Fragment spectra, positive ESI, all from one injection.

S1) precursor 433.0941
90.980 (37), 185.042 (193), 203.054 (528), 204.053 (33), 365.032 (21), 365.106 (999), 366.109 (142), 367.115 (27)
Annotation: Formula candidates: C16H21N2O10S+, score 0.11. Observed at 762 s.

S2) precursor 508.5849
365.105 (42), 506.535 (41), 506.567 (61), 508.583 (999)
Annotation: Best ion formula, uncertain: C35H74N+. A better scan would help confirm this. Observed at 763 s.

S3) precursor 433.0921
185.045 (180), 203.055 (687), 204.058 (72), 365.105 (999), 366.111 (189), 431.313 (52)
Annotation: Formula candidates: C16H21N2O10S+, score 0.09. Observed at 674 s.

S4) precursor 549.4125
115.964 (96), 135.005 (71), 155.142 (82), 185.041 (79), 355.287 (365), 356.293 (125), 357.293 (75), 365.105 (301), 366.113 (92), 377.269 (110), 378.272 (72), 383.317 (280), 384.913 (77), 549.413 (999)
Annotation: Best ion formula, uncertain: C31H58NaO6+. Observed at 671 s.

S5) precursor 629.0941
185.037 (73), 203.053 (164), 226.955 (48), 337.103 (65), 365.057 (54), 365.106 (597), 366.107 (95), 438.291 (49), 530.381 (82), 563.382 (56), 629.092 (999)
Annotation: Formula candidates: C24H25N2O16S+, score 0.09. Observed at 673 s.

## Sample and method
Source given for the study: food fermentation metagenome
MS platform: maXis
Preparation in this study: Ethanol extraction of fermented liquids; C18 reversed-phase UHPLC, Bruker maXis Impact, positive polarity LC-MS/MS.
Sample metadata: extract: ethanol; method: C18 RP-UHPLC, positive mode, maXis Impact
Title: GFOP - Food - Plate3 fermentedLQ
Repository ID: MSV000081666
